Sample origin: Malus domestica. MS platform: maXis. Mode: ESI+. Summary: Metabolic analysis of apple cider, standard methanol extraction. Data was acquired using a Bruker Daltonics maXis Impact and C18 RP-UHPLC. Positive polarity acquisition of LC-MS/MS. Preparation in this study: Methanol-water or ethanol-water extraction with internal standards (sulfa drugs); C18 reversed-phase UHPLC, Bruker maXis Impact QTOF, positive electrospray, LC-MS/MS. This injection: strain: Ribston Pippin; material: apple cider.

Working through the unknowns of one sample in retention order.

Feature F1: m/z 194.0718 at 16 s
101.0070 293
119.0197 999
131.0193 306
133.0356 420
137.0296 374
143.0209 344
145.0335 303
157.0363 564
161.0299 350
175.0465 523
No formula scored well. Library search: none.

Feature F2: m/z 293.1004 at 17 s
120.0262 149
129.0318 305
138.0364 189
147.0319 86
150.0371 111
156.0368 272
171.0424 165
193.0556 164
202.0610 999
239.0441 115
Best ion formula, uncertain: C10H10N10Na+. Another ion of the same compound would help confirm this. Some main peaks are unassigned, so the spectrum may be mixed.

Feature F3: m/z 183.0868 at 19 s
69.0354 999
81.0347 378 C5H5O+
83.0501 533 C5H7O+
85.0290 678 C4H5O2+ (C2H10O4 lost)
87.0438 156 C4H7O2+ (C2H8O4 lost)
91.0556 280
99.0454 339 C5H7O2+ (CH8O4 lost)
103.0410 239
111.0446 406 C6H7O2+ (H8O4 lost)
136.0754 148
Ion formula C6H15O6+; adduct and structure open. A better scan would help confirm this. (p = 0.98)

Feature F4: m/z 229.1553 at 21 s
70.0670 155
84.0817 61 C5H10N+
96.0821 50 C6H10N+
114.0558 145 C5H8NO2+
124.0757 66 C7H10NO+
129.0318 62
142.0868 999 C7H12NO2+ (C4H9NO lost)
143.0889 55
152.0734 46
229.1557 883 C11H21N2O3+ precursor
[M]+ of C11H21N2O3; best candidate, uncertain: Tmap, CC(C(=O)N1CCCC1C(=O)[O-])[N+](C)(C)C. A better scan would help confirm this. (p = 0.63).
Possible structures for C11H20N2O3 [M]+ (probability): Tmap, CC(C(=O)N1CCCC1C(=O)[O-])[N+](C)(C)C 63%; none of these 37%

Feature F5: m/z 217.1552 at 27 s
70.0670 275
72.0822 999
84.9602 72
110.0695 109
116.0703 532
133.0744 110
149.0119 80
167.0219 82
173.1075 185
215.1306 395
C10H21N2O3+; most likely C10H20N2O3 as [M+H]+. No structure assigned.

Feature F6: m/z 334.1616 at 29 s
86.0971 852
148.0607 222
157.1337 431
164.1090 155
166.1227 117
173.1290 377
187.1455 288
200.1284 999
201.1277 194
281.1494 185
By mass alone: 86.0971 C5H12N+. Possible markers: 86.0971 (leucine or isoleucine immonium). Candidate ion formulas, none certain: C13H24N3O7+ 0.25. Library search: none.

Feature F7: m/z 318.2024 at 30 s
70.0666 118
72.0825 222
86.0973 999 C5H12N+
143.1184 429 C7H15N2O+
173.1294 90 C8H17N2O2+
185.1652 300 C10H21N2O+
197.1301 104 C10H17N2O2+
200.1276 96
205.1193 97 C8H17N2O4+
217.1184 446 C9H17N2O4+
C14H28N3O5+; most likely C14H27N3O5 as [M+H]+. No structure assigned. A better scan would help confirm this. (p = 0.71).
Possible structures for C14H27N3O5 [M+H]+ (probability): Leu-Val-Ser, CC(C)CC(N)C(=O)NC(C(=O)NC(CO)C(=O)O)C(C)C 14%; Leu-Ser-Val, CC(C)CC(N)C(=O)NC(CO)C(=O)NC(C(=O)O)C(C)C 6%; Ser-Leu-Val, CC(C)CC(NC(=O)C(N)CO)C(=O)NC(C(=O)O)C(C)C 4%; Val-Leu-Ser, CC(C)CC(NC(=O)C(N)C(C)C)C(=O)NC(CO)C(=O)O 3%; Ile-Val-Ser, CCC(C)C(N)C(=O)NC(C(=O)NC(CO)C(=O)O)C(C)C 3%; none of these 70%

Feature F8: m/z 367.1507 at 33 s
132.0820 66 C9H10N+
144.0817 128 C10H10N+
146.0602 310 C9H8NO+
159.0926 50 C10H11N2+
188.0710 999 C11H10NO2+
189.0745 121
205.0981 72 C11H13N2O2+
230.0815 461 C13H12NO3+
231.0843 54
350.1240 90 C17H20NO7+ (NH3 lost)
Tentatively 1-beta-D-Glucopyranosyl-L-tryptophan, NC(Cc1cn(C2OC(CO)C(O)C(O)C2O)c2ccccc12)C(=O)O or a related isomer (C17H22N2O7, [M+H]+). (p = 0.62).
Possible structures for C17H22N2O7 [M+H]+ (probability): Tryptophan 2-C-mannoside, NC(Cc1c(C2OC(CO)C(O)C(O)C2O)[nH]c2ccccc12)C(=O)O 29%; 1-beta-D-Glucopyranosyl-L-tryptophan, NC(Cc1cn(C2OC(CO)C(O)C(O)C2O)c2ccccc12)C(=O)O 9%; NC(Cc1c[nH]c2ccccc12)C(=O)OC1C(O)OC(CO)C(O)C1O 4%; none of these 58%

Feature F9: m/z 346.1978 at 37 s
72.0824 212
86.0974 999 C5H12N+
150.0930 112
164.9847 83
168.1024 106 C9H14NO2+
185.1653 464 C10H21N2O+
186.1125 467 C9H16NO3+
201.1245 91 C9H17N2O3+
233.1132 110 C9H17N2O5+
247.1320 85
Tentatively Leu-Asp-Val, CC(C)CC(N)C(=O)NC(CC(=O)O)C(=O)NC(C(=O)O)C(C)C or a related isomer (C15H27N3O6, [M+H]+). (p = 0.51)

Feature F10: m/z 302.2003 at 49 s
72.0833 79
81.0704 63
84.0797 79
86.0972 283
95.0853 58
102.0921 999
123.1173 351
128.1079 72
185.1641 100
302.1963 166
By mass alone: 128.1079 C7H14NO+, 123.1173 C9H15+, 102.0921 C5H12NO+, 95.0853 C7H11+, 86.0972 C5H12N+, 81.0704 C6H9+. Possible markers: 86.0972 (leucine or isoleucine immonium). No formula scored well. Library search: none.

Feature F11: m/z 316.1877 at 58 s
70.0670 106
86.0972 308 C5H12N+
114.0548 74 C5H8NO2+
116.0717 999 C5H10NO2+
141.0650 107
159.0776 274 C6H11N2O3+
167.0832 122
173.1284 201 C8H17N2O2+
201.1221 71
203.1035 321 C8H15N2O4+
Tentatively Leu-Ser-Pro, CC(C)CC(N)C(=O)NC(CO)C(=O)N1CCCC1C(=O)O or a related isomer (C14H25N3O5, [M+H]+). (p = 0.52).
Possible structures for C14H25N3O5 [M+H]+ (probability): Leu-Ser-Pro, CC(C)CC(N)C(=O)NC(CO)C(=O)N1CCCC1C(=O)O 24%; Ile-Ser-Pro, CCC(C)C(N)C(=O)NC(CO)C(=O)N1CCCC1C(=O)O 9%; none of these 67%

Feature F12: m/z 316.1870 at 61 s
70.0655 87 C4H8N+
86.0974 379 C5H12N+
116.0710 999 C5H10NO2+
117.0732 78
149.0132 56
173.1281 163 C8H17N2O2+
185.0918 79 C8H13N2O3+
201.1208 52
203.1028 389 C8H15N2O4+
213.0854 53
Tentatively Leu-Ser-Pro, CC(C)CC(N)C(=O)NC(CO)C(=O)N1CCCC1C(=O)O or a related isomer (C14H25N3O5, [M+H]+). (p = 0.52).
Possible structures for C14H25N3O5 [M+H]+ (probability): Leu-Ser-Pro, CC(C)CC(N)C(=O)NC(CO)C(=O)N1CCCC1C(=O)O 24%; Ile-Ser-Pro, CCC(C)C(N)C(=O)NC(CO)C(=O)N1CCCC1C(=O)O 9%; none of these 67%

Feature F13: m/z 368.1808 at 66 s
72.0819 115 C4H10N+
120.0814 374 C8H10N+
130.0493 113
136.0763 179 C8H10NO+
157.0610 151 C6H9N2O3+
159.1135 999 C7H15N2O2+
160.1168 87
165.0559 148 C9H9O3+
166.0864 202 C9H12NO2+
175.0721 131 C6H11N2O4+
Best ion formula, uncertain: C17H26N3O6+. (p = 0.68)

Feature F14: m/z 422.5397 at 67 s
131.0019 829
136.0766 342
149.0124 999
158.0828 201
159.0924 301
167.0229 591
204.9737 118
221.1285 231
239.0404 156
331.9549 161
By mass alone: 159.0924 C10H11N2+, 136.0766 C8H10NO+. Possible markers: 159.0924 (tryptophan immonium), 136.0766 (tyrosine immonium). No formula scored well. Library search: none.

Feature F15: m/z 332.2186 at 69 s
86.0972 999 C5H12N+
102.0554 126 C4H8NO2+
116.0707 151 C5H10NO2+
130.0865 130 C6H12NO2+
131.0025 88
132.1030 81 C6H14NO2+
152.0706 87 C8H10NO2+
155.0846 87
173.0930 139 C7H13N2O3+
199.1801 274 C11H23N2O+
Best ion formula, uncertain: C15H30N3O5+. (p = 0.78)

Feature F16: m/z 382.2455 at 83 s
86.0962 58 C5H12N+
110.0719 999 C5H8N3+
111.0747 59
120.0809 126 C8H10N+
138.0671 84 C6H8N3O+
178.1339 511 C10H16N3+
179.1367 93
223.1557 762 C11H19N4O+
224.1595 78
251.1507 162 C12H19N4O2+
Tentatively CCC(C)C(NC(=O)C(NC(=O)C(N)Cc1cnc[nH]1)C(C)CC)C(=O)O or a related isomer (C18H31N5O4, [M+H]+). Class: Polypeptides. (p = 0.52).
Possible structures for C18H31N5O4 [M+H]+ (probability): CC(C)CC(NC(=O)C(CC(C)C)NC(=O)C(N)Cc1cnc[nH]1)C(=O)O 16%; CCC(C)C(NC(=O)C(CC(C)C)NC(=O)C(N)Cc1cnc[nH]1)C(=O)O 8%; CCC(C)C(NC(=O)C(NC(=O)C(N)Cc1cnc[nH]1)C(C)CC)C(=O)O 8%; CCC(C)C(NC(=O)C(N)Cc1cnc[nH]1)C(=O)NC(CC(C)C)C(=O)O 6%; none of these 62%

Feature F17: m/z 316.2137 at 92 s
86.0973 289 C5H12N+
115.0394 163 C5H7O3+
159.0661 386 C7H11O4+
165.0553 136 C9H9O3+
176.0932 277 C7H14NO4+
188.0705 97
199.1793 95
216.1236 999 C10H18NO4+
217.1271 118
316.2130 292 C16H30NO5+ precursor
[M+H]+ of C16H29NO5; best candidate, uncertain: COC(=O)CCC(=O)OCCN1C(C)(C)CC(O)CC1(C)C. (p = 0.61).
Possible structures for C16H29NO5 [M+H]+ (probability): COC(=O)CCC(=O)OCCN1C(C)(C)CC(O)CC1(C)C 61%; C=C(CC(=O)OC)OOCCN1C(C)(C)CC(O)CC1(C)C 6%; COC(=O)CCC(=O)OCCN1C(C)(C)CCC(O)C1(C)C 3%; none of these 30%

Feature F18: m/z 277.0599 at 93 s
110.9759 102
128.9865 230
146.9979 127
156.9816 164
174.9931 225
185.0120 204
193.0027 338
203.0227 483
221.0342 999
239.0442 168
Reads as metal adduct ion. (p = 0.82)

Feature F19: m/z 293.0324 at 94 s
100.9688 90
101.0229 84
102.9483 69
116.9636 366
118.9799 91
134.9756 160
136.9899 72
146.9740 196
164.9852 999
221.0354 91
Reads as iron adduct ion (FeC9H17O7+). (p = 0.70)

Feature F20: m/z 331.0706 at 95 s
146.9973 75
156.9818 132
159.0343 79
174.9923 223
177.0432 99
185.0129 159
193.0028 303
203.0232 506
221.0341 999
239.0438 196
Reads as metal adduct ion. (p = 0.60)

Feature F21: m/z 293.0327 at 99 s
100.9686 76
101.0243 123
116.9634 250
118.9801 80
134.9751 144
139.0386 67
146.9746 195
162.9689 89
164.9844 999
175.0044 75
Reads as iron adduct ion (FeC9H17O7+). (p = 0.70)

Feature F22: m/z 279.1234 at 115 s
123.0817 644 C8H11O+
135.0802 378 C9H11O+
143.0868 371 C11H11+
156.0938 999 C12H12+•
159.0807 249 C11H11O+
171.1165 417 C13H15+
184.0898 246 C13H12O+•
199.1113 564
203.0234 281
221.0356 475
C15H19O5+; most likely C15H18O5 as [M+H]+. No structure assigned. (p = 0.88)

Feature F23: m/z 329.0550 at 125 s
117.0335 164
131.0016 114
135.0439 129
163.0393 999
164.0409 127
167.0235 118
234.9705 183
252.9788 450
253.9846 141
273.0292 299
Candidate ion formulas, none certain: C11H13N4O6S+ 0.09. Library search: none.

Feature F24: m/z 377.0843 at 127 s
135.0433 144
149.0116 170
163.0399 999 C9H7O3+
165.0556 125 C9H9O3+
197.0444 113 C9H9O5+
215.0526 132 C7H12NaO6+
273.0277 129
323.0670 131
375.1256 126
377.0850 562 C16H18NaO9+ precursor
[M+Na]+ of C16H18O9; best candidate, uncertain: Chlorogenic Acid, O=C(C=Cc1ccc(O)c(O)c1)OC1CC(O)(C(=O)O)CC(O)C1O. A better scan would help confirm this. (p = 0.69).
Possible structures for C16H18O9 [M+Na]+ (probability): Chlorogenic Acid, O=C(C=Cc1ccc(O)c(O)c1)OC1CC(O)(C(=O)O)CC(O)C1O 69%; Cryptochlorogenic acid, O=C(C=Cc1ccc(O)c(O)c1)OC1C(O)CC(O)(C(=O)O)CC1O 5%; 1-Caffeoylquinic acid, O=C(C=Cc1ccc(O)c(O)c1)OC1(C(=O)O)CC(O)C(O)C(O)C1 3%; none of these 23%

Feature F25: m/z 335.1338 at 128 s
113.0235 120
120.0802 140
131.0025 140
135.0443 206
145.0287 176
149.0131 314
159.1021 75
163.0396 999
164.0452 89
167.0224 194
By mass alone: 113.0235 C5H5O3+. No formula scored well. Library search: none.

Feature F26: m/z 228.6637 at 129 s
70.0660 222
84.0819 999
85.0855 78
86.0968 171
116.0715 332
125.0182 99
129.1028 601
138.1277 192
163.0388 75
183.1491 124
No formula scored well. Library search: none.

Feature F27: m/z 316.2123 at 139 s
81.0715 93
84.0815 44 C5H10N+
102.0923 999 C5H12NO+
103.0958 84
115.0390 84 C5H7O3+
123.1173 350 C9H15+
128.1087 89
165.0535 89
184.1718 33
316.2127 196 C16H30NO5+ precursor
C16H30NO5+; most likely C16H29NO5 as [M+H]+. No structure assigned. Class: Fatty Acyls. (p = 0.89).
Possible structures for C16H29NO5 [M+H]+ (probability): COC(=O)CCC(=O)OCCN1C(C)(C)CC(O)CC1(C)C 11%; CC1(C)CC(OC(=O)CCCC(=O)O)CC(C)(C)N1CCO (in silico) 3%; COC(=O)CCC(=O)OC1CC(C)(C)N(CCO)C(C)(C)C1 (in silico) 3%; none of these 83%

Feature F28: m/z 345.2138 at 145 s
72.0820 104 C4H10N+
86.0972 192 C5H12N+
127.0867 171 C6H11N2O+
141.1022 104 C7H13N2O+
142.0869 413 C7H12NO2+
155.1178 88 C8H15N2O+
187.1089 999 C8H15N2O3+
188.1095 98
196.1431 158
197.1304 121
C15H29N4O5+; most likely C15H28N4O5 as [M+H]+. No structure assigned. A better scan would help confirm this. (p = 0.93).
Possible structures for C15H28N4O5 [M+H]+ (probability): Asn-Val-Leu, CC(C)CC(NC(=O)C(NC(=O)C(N)CC(N)=O)C(C)C)C(=O)O 17%; Asn-Val-Ile, CCC(C)C(NC(=O)C(NC(=O)C(N)CC(N)=O)C(C)C)C(=O)O 5%; none of these 78%

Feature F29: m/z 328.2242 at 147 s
70.0680 98
72.0821 313
86.0972 821 C5H12N+
116.0712 999 C5H10NO2+
117.0738 81
147.0446 72 C9H7O2+
149.0135 55
164.9849 52
185.1654 539 C10H21N2O+
229.1557 126 C11H21N2O3+ (C5H9NO lost)
Tentatively Leu-Val-Pro, CC(C)CC(N)C(=O)NC(C(=O)N1CCCC1C(=O)O)C(C)C or a related isomer (C16H29N3O4, [M+H]+). Class: Carboxylic acids and derivatives. (p = 0.52).
Possible structures for C16H29N3O4 [M+H]+ (probability): Ile-Val-Pro, CCC(C)C(N)C(=O)NC(C(=O)N1CCCC1C(=O)O)C(C)C 10%; Val-Ile-Pro, CCC(C)C(NC(=O)C(N)C(C)C)C(=O)N1CCCC1C(=O)O 8%; Leu-Val-Pro, CC(C)CC(N)C(=O)NC(C(=O)N1CCCC1C(=O)O)C(C)C 6%; Val-Leu-Pro, CC(C)CC(NC(=O)C(N)C(C)C)C(=O)N1CCCC1C(=O)O 4%; none of these 72%

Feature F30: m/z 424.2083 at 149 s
86.0975 999 C5H12N+
102.0556 250 C4H8NO2+
136.0759 598 C8H10NO+
147.0440 174 C9H7O2+
165.0557 538 C9H9O3+
182.0817 904 C9H12NO3+
215.1388 809 C10H19N2O3+
243.1329 258
247.1071 610
293.1129 600 C14H17N2O5+
Tentatively Ile-Glu-Tyr, CCC(C)C(N)C(=O)NC(CCC(=O)O)C(=O)NC(Cc1ccc(O)cc1)C(=O)O or a related isomer (C20H29N3O7, [M+H]+). Class: Polypeptides. (p = 0.52).
Possible structures for C20H29N3O7 [M+H]+ (probability): Ile-Glu-Tyr, CCC(C)C(N)C(=O)NC(CCC(=O)O)C(=O)NC(Cc1ccc(O)cc1)C(=O)O 19%; Leu-Glu-Tyr, CC(C)CC(N)C(=O)NC(CCC(=O)O)C(=O)NC(Cc1ccc(O)cc1)C(=O)O 6%; none of these 75%
